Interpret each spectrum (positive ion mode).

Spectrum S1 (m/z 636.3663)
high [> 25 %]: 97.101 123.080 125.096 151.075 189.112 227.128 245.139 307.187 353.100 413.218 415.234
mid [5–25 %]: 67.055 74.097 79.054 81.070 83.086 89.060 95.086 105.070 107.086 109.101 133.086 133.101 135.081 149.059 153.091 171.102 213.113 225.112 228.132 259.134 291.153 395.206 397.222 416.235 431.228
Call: Fragments with one fitting formula: 133.101 C10H13+, 109.101 C8H13+, 107.086 C8H11+, 105.070 C8H9+, 97.101 C7H13+, 95.086 C7H11+, 89.060 C4H9O2+, 83.086 C6H11+, 81.070 C6H9+, 79.054 C6H7+, 74.097 C4H12N+, 67.055 C5H7+. No formula scored well. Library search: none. It comes off at 3.3 min.

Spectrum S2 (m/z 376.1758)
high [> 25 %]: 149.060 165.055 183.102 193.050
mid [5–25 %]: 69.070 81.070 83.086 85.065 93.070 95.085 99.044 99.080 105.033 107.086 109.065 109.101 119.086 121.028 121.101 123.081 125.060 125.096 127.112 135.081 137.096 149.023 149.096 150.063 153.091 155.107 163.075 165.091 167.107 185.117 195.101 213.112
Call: Best ion formula, uncertain: C20H26NO6+. A better scan would help confirm this. It comes off at 3.3 min.
Annotated peaks: m/z 69.070 C5H9+ | m/z 81.070 C6H9+ | m/z 83.086 C6H11+ | m/z 85.065 C5H9O+ | m/z 93.070 C7H9+ | m/z 95.085 C7H11+ | m/z 99.044 C5H7O2+ | m/z 99.080 C6H11O+ | m/z 105.033 C7H5O+ | m/z 107.086 C8H11+ | m/z 109.065 C7H9O+ | m/z 109.101 C8H13+ | m/z 119.086 C9H11+ | m/z 121.028 C7H5O2+ | m/z 121.101 C9H13+ | m/z 123.081 C8H11O+ | m/z 125.060 C7H9O2+ | m/z 125.096 C8H13O+ | m/z 127.112 C8H15O+ | m/z 135.081 C9H11O+ | m/z 137.096 C9H13O+ | m/z 149.023 C8H5O3+ | m/z 149.060 C9H9O2+ | m/z 149.096 C10H13O+ | m/z 153.091 C9H13O2+ | m/z 155.107 C9H15O2+ | m/z 163.075 C10H11O2+ | m/z 165.055 C9H9O3+ | m/z 165.091 C10H13O2+ | m/z 167.107 C10H15O2+ | m/z 183.102 C10H15O3+ | m/z 185.117 C10H17O3+ | m/z 193.050 C10H9O4+ | m/z 195.101 C11H15O3+ | m/z 213.112 C11H17O4+

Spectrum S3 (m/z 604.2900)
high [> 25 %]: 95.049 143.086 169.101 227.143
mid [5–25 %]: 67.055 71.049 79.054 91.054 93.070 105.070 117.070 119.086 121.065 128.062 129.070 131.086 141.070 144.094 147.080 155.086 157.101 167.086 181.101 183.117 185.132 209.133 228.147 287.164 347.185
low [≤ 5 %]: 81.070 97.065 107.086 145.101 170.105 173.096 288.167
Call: Fragments with one fitting formula: 169.101 C13H13+, 157.101 C12H13+, 155.086 C12H11+, 143.086 C11H11+, 141.070 C11H9+, 131.086 C10H11+, 129.070 C10H9+, 119.086 C9H11+, 117.070 C9H9+, 105.070 C8H9+, 93.070 C7H9+, 91.054 C7H7+, 79.054 C6H7+, 67.055 C5H7+. Tentative formulas, best first: C35H42NO8+ 0.16. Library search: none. It comes off at 3.3 min.

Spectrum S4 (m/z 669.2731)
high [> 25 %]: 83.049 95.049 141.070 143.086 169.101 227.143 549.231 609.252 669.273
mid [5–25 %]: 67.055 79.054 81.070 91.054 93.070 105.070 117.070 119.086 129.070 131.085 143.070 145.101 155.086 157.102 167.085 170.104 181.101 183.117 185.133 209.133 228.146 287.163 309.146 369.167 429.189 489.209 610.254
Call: C30H46NaO15+; most likely C30H46O15 as [M+Na]+. No structure assigned. Another ion of the same compound would help confirm this. It comes off at 3.3 min.
Annotated peaks: m/z 67.055 C5H7+ | m/z 79.054 C6H7+ | m/z 81.070 C6H9+ | m/z 83.049 C5H7O+ | m/z 91.054 C7H7+ | m/z 93.070 C7H9+ | m/z 95.049 C6H7O+ | m/z 105.070 C8H9+ | m/z 117.070 C9H9+ | m/z 119.086 C9H11+ | m/z 129.070 C10H9+ | m/z 131.085 C10H11+ | m/z 141.070 C11H9+ | m/z 143.070 C7H11O3+ | m/z 143.086 C11H11+ | m/z 145.101 C11H13+ | m/z 155.086 C12H11+ | m/z 157.102 C12H13+ | m/z 167.085 C13H11+ | m/z 169.101 C13H13+ | m/z 181.101 C14H13+ | m/z 183.117 C14H15+ | m/z 185.133 C14H17+ | m/z 209.133 C16H17+ | m/z 227.143 C16H19O+ | m/z 369.167 C20H26NaO5+ | m/z 429.189 C22H30NaO7+ | m/z 489.209 C24H34NaO9+ | m/z 609.252 C28H42NaO13+ (C2H4O2 lost) | m/z 669.273 precursor

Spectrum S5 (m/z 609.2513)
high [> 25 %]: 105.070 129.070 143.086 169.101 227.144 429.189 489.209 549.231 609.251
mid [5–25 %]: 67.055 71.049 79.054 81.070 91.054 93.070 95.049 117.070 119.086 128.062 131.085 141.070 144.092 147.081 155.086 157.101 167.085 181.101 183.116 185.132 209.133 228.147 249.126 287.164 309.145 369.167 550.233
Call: C28H42NaO13+; most likely C28H42O13 as [M+Na]+. No structure assigned. It comes off at 3.3 min.
Annotated peaks: m/z 67.055 C5H7+ | m/z 71.049 C4H7O+ | m/z 79.054 C6H7+ | m/z 81.070 C6H9+ | m/z 91.054 C7H7+ | m/z 93.070 C7H9+ | m/z 95.049 C6H7O+ | m/z 105.070 C8H9+ | m/z 117.070 C9H9+ | m/z 119.086 C9H11+ | m/z 128.062 C10H8+• | m/z 129.070 C10H9+ | m/z 131.085 C10H11+ | m/z 141.070 C11H9+ | m/z 143.086 C11H11+ | m/z 147.081 C10H11O+ | m/z 155.086 C12H11+ | m/z 157.101 C12H13+ | m/z 167.085 C13H11+ | m/z 169.101 C13H13+ | m/z 181.101 C14H13+ | m/z 185.132 C14H17+ | m/z 209.133 C16H17+ | m/z 227.144 C16H19O+ | m/z 309.145 C18H22NaO3+ | m/z 369.167 C20H26NaO5+ | m/z 429.189 C22H30NaO7+ | m/z 549.231 C26H38NaO11+ (C2H4O2 lost) | m/z 609.251 precursor

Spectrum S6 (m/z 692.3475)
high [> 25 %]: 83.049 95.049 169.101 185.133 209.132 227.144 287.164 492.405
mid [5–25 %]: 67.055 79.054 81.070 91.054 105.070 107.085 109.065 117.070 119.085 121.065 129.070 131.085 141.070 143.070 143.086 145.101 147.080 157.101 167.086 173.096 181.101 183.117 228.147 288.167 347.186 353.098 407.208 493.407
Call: Fragments with one fitting formula: 169.101 C13H13+, 157.101 C12H13+, 145.101 C11H13+, 143.086 C11H11+, 141.070 C11H9+, 131.085 C10H11+, 129.070 C10H9+, 119.085 C9H11+, 117.070 C9H9+, 107.085 C8H11+, 105.070 C8H9+, 91.054 C7H7+, 81.070 C6H9+, 79.054 C6H7+, 67.055 C5H7+. Tentative formulas, best first: C32H54NO15+ 0.10. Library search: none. It comes off at 3.3 min.

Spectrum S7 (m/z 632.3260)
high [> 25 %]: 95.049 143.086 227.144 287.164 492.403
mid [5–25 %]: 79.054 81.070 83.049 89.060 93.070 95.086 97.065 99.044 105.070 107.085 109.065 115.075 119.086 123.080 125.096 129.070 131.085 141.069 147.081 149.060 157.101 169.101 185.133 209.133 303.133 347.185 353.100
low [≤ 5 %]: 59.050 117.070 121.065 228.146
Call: C30H50NO13+; most likely C30H46O13 as [M+NH4]+. No structure assigned. A better scan would help confirm this. It comes off at 3.3 min.
Annotated peaks: m/z 59.050 C3H7O+ | m/z 79.054 C6H7+ | m/z 81.070 C6H9+ | m/z 83.049 C5H7O+ | m/z 89.060 C4H9O2+ | m/z 93.070 C7H9+ | m/z 95.049 C6H7O+ | m/z 95.086 C7H11+ | m/z 97.065 C6H9O+ | m/z 99.044 C5H7O2+ | m/z 105.070 C8H9+ | m/z 107.085 C8H11+ | m/z 109.065 C7H9O+ | m/z 115.075 C6H11O2+ | m/z 117.070 C9H9+ | m/z 119.086 C9H11+ | m/z 121.065 C8H9O+ | m/z 123.080 C8H11O+ | m/z 125.096 C8H13O+ | m/z 129.070 C10H9+ | m/z 131.085 C10H11+ | m/z 141.069 C11H9+ | m/z 143.086 C11H11+ | m/z 147.081 C10H11O+ | m/z 149.060 C9H9O2+ | m/z 157.101 C12H13+ | m/z 169.101 C13H13+ | m/z 185.133 C14H17+ | m/z 209.133 C16H17+ | m/z 227.144 C16H19O+ | m/z 287.164 C18H23O3+ | m/z 303.133 C13H21NO7+• | m/z 347.185 C20H27O5+

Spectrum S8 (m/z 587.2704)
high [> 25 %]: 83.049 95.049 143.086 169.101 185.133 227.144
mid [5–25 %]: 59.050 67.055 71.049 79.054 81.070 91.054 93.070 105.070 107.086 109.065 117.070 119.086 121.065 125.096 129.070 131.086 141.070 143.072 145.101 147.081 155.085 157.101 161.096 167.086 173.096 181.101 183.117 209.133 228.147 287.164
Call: Best ion formula, uncertain: C28H43O13+. It comes off at 3.4 min.
Annotated peaks: m/z 59.050 C3H7O+ | m/z 67.055 C5H7+ | m/z 71.049 C4H7O+ | m/z 79.054 C6H7+ | m/z 81.070 C6H9+ | m/z 83.049 C5H7O+ | m/z 91.054 C7H7+ | m/z 93.070 C7H9+ | m/z 95.049 C6H7O+ | m/z 105.070 C8H9+ | m/z 107.086 C8H11+ | m/z 109.065 C7H9O+ | m/z 117.070 C9H9+ | m/z 119.086 C9H11+ | m/z 121.065 C8H9O+ | m/z 125.096 C8H13O+ | m/z 129.070 C10H9+ | m/z 131.086 C10H11+ | m/z 141.070 C11H9+ | m/z 143.086 C11H11+ | m/z 145.101 C11H13+ | m/z 147.081 C10H11O+ | m/z 155.085 C12H11+ | m/z 157.101 C12H13+ | m/z 161.096 C11H13O+ | m/z 167.086 C13H11+ | m/z 169.101 C13H13+ | m/z 173.096 C12H13O+ | m/z 181.101 C14H13+ | m/z 183.117 C14H15+ | m/z 185.133 C14H17+ | m/z 209.133 C16H17+ | m/z 227.144 C16H19O+ | m/z 287.164 C18H23O3+

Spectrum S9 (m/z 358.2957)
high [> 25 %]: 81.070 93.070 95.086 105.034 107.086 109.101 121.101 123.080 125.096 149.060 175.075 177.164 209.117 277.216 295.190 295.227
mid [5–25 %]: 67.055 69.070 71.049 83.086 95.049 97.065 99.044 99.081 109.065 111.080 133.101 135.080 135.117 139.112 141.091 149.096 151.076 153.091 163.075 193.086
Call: C20H40NO4+; most likely C20H36O4 as [M+NH4]+. No structure assigned. A better scan would help confirm this. It comes off at 3.4 min.
Annotated peaks: m/z 67.055 C5H7+ | m/z 69.070 C5H9+ | m/z 71.049 C4H7O+ | m/z 81.070 C6H9+ | m/z 83.086 C6H11+ | m/z 93.070 C7H9+ | m/z 95.049 C6H7O+ | m/z 95.086 C7H11+ | m/z 97.065 C6H9O+ | m/z 99.044 C5H7O2+ | m/z 99.081 C6H11O+ | m/z 105.034 C7H5O+ | m/z 107.086 C8H11+ | m/z 109.065 C7H9O+ | m/z 109.101 C8H13+ | m/z 111.080 C7H11O+ | m/z 121.101 C9H13+ | m/z 123.080 C8H11O+ | m/z 125.096 C8H13O+ | m/z 133.101 C10H13+ | m/z 135.080 C9H11O+ | m/z 135.117 C10H15+ | m/z 139.112 C9H15O+ | m/z 141.091 C8H13O2+ | m/z 149.060 C9H9O2+ | m/z 149.096 C10H13O+ | m/z 151.076 C9H11O2+ | m/z 153.091 C9H13O2+ | m/z 163.075 C10H11O2+ | m/z 177.164 C13H21+ | m/z 277.216 C18H29O2+ (C2H11NO2 lost) | m/z 295.227 C18H31O3+ (C2H9NO lost)

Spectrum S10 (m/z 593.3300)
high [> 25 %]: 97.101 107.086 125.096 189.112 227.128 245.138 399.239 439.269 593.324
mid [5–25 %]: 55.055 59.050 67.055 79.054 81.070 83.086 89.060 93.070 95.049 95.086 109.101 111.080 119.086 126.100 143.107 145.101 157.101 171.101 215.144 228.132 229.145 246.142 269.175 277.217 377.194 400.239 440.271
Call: Best ion formula, uncertain: C30H50NaO10+. Another ion of the same compound would help confirm this. It comes off at 3.4 min.
Annotated peaks: m/z 55.055 C4H7+ | m/z 59.050 C3H7O+ | m/z 67.055 C5H7+ | m/z 79.054 C6H7+ | m/z 81.070 C6H9+ | m/z 83.086 C6H11+ | m/z 89.060 C4H9O2+ | m/z 93.070 C7H9+ | m/z 95.049 C6H7O+ | m/z 95.086 C7H11+ | m/z 97.101 C7H13+ | m/z 107.086 C8H11+ | m/z 109.101 C8H13+ | m/z 111.080 C7H11O+ | m/z 119.086 C9H11+ | m/z 125.096 C8H13O+ | m/z 143.107 C8H15O2+ | m/z 145.101 C11H13+ | m/z 157.101 C12H13+ | m/z 171.101 C9H15O3+ | m/z 189.112 C9H17O4+ | m/z 215.144 C15H19O+ | m/z 227.128 C12H19O4+ | m/z 229.145 C12H21O4+ | m/z 245.138 C12H21O5+ | m/z 277.217 C18H29O2+ | m/z 399.239 C21H35O7+ | m/z 593.324 precursor

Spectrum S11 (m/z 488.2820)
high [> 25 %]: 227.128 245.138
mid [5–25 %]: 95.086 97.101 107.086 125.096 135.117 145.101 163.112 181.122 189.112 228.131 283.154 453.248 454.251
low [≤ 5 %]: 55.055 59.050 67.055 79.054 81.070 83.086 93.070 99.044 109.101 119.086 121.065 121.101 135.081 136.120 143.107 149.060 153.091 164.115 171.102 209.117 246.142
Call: Fragments with one fitting formula: 145.101 C11H13+, 135.117 C10H15+, 107.086 C8H11+, 97.101 C7H13+, 95.086 C7H11+. No formula scored well. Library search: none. It comes off at 3.4 min.

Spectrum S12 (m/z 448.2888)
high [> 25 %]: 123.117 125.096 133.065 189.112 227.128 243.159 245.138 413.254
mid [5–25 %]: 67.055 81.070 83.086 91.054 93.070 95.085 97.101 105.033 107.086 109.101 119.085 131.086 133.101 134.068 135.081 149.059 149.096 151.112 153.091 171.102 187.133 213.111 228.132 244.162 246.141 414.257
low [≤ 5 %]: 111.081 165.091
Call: Best ion formula, uncertain: C22H42NO8+. It comes off at 3.4 min.
Annotated peaks: m/z 67.055 C5H7+ | m/z 81.070 C6H9+ | m/z 83.086 C6H11+ | m/z 91.054 C7H7+ | m/z 93.070 C7H9+ | m/z 95.085 C7H11+ | m/z 97.101 C7H13+ | m/z 105.033 C7H5O+ | m/z 107.086 C8H11+ | m/z 109.101 C8H13+ | m/z 111.081 C7H11O+ | m/z 119.085 C9H11+ | m/z 123.117 C9H15+ | m/z 125.096 C8H13O+ | m/z 131.086 C10H11+ | m/z 133.065 C9H9O+ | m/z 133.101 C10H13+ | m/z 135.081 C9H11O+ | m/z 149.059 C9H9O2+ | m/z 149.096 C10H13O+ | m/z 151.112 C10H15O+ | m/z 153.091 C9H13O2+ | m/z 165.091 C10H13O2+ | m/z 171.102 C9H15O3+ | m/z 187.133 C10H19O3+ | m/z 189.112 C9H17O4+ | m/z 213.111 C11H17O4+ | m/z 227.128 C12H19O4+ | m/z 243.159 C13H23O4+ | m/z 245.138 C12H21O5+ | m/z 413.254 C22H37O7+ (H2O + NH3 lost)

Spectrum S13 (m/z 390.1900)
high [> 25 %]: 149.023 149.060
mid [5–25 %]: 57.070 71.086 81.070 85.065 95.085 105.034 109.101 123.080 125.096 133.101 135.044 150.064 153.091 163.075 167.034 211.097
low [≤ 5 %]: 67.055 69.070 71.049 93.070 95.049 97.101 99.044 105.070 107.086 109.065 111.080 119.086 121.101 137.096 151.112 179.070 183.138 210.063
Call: Fragments with one fitting formula: 133.101 C10H13+, 109.101 C8H13+, 95.085 C7H11+, 81.070 C6H9+, 71.086 C5H11+, 57.070 C4H9+. Tentative formulas, best first: C21H28NO6+ 0.42. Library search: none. It comes off at 3.4 min.

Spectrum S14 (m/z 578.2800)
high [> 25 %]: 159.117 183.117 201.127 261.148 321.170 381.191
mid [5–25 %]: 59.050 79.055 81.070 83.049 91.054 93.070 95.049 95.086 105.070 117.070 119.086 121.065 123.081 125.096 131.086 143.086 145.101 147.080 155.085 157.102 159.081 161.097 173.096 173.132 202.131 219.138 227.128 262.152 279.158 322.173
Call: Best ion formula, uncertain: C26H44NO13+. It comes off at 3.4 min.
Annotated peaks: m/z 59.050 C3H7O+ | m/z 79.055 C6H7+ | m/z 81.070 C6H9+ | m/z 83.049 C5H7O+ | m/z 91.054 C7H7+ | m/z 93.070 C7H9+ | m/z 95.049 C6H7O+ | m/z 95.086 C7H11+ | m/z 105.070 C8H9+ | m/z 117.070 C9H9+ | m/z 119.086 C9H11+ | m/z 121.065 C8H9O+ | m/z 123.081 C8H11O+ | m/z 125.096 C8H13O+ | m/z 131.086 C10H11+ | m/z 143.086 C11H11+ | m/z 145.101 C11H13+ | m/z 147.080 C10H11O+ | m/z 155.085 C12H11+ | m/z 157.102 C12H13+ | m/z 159.081 C11H11O+ | m/z 159.117 C12H15+ | m/z 161.097 C11H13O+ | m/z 173.096 C12H13O+ | m/z 173.132 C13H17+ | m/z 183.117 C14H15+ | m/z 201.127 C14H17O+ | m/z 219.138 C14H19O2+ | m/z 227.128 C12H19O4+ | m/z 261.148 C16H21O3+ | m/z 279.158 C16H23O4+ | m/z 321.170 C18H25O5+ | m/z 381.191 C20H29O7+

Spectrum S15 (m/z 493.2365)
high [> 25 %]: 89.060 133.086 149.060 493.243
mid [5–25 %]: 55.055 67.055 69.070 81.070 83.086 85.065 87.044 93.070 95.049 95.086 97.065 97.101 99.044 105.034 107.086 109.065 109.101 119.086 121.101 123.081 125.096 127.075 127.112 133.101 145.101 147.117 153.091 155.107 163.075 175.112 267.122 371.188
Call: Best ion formula, uncertain: C24H38NaO9+. It comes off at 3.4 min.
Annotated peaks: m/z 55.055 C4H7+ | m/z 67.055 C5H7+ | m/z 69.070 C5H9+ | m/z 81.070 C6H9+ | m/z 83.086 C6H11+ | m/z 85.065 C5H9O+ | m/z 87.044 C4H7O2+ | m/z 89.060 C4H9O2+ | m/z 93.070 C7H9+ | m/z 95.049 C6H7O+ | m/z 95.086 C7H11+ | m/z 97.065 C6H9O+ | m/z 97.101 C7H13+ | m/z 99.044 C5H7O2+ | m/z 105.034 C7H5O+ | m/z 107.086 C8H11+ | m/z 109.065 C7H9O+ | m/z 109.101 C8H13+ | m/z 119.086 C9H11+ | m/z 121.101 C9H13+ | m/z 123.081 C8H11O+ | m/z 125.096 C8H13O+ | m/z 127.075 C7H11O2+ | m/z 127.112 C8H15O+ | m/z 133.086 C6H13O3+ | m/z 133.101 C10H13+ | m/z 145.101 C11H13+ | m/z 147.117 C11H15+ | m/z 149.060 C9H9O2+ | m/z 153.091 C9H13O2+ | m/z 155.107 C9H15O2+ | m/z 163.075 C10H11O2+ | m/z 175.112 C12H15O+ | m/z 371.188 C22H27O5+ | m/z 493.243 precursor

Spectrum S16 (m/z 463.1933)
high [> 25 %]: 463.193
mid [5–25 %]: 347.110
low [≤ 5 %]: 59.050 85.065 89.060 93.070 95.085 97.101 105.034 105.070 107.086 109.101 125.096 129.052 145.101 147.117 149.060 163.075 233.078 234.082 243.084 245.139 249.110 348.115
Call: C22H32NaO9+; most likely C22H32O9 as [M+Na]+. No structure assigned. It comes off at 3.4 min.
Annotated peaks: m/z 89.060 C4H9O2+ | m/z 95.085 C7H11+ | m/z 105.034 C7H5O+ | m/z 105.070 C8H9+ | m/z 107.086 C8H11+ | m/z 109.101 C8H13+ | m/z 125.096 C8H13O+ | m/z 145.101 C11H13+ | m/z 147.117 C11H15+ | m/z 149.060 C9H9O2+ | m/z 163.075 C10H11O2+ | m/z 233.078 C11H14NaO4+ | m/z 243.084 C9H16NaO6+ | m/z 347.110 C16H20NaO7+ | m/z 463.193 precursor

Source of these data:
Source: Homo sapiens
Mass spectrometer: Q Exactive
Time: day 1
Method: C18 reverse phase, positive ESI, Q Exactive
Extract: ethanol-water (9:1)
Material: arm skin swab
Keywords: SEED, untargeted metabolomics, fecal
MassIVE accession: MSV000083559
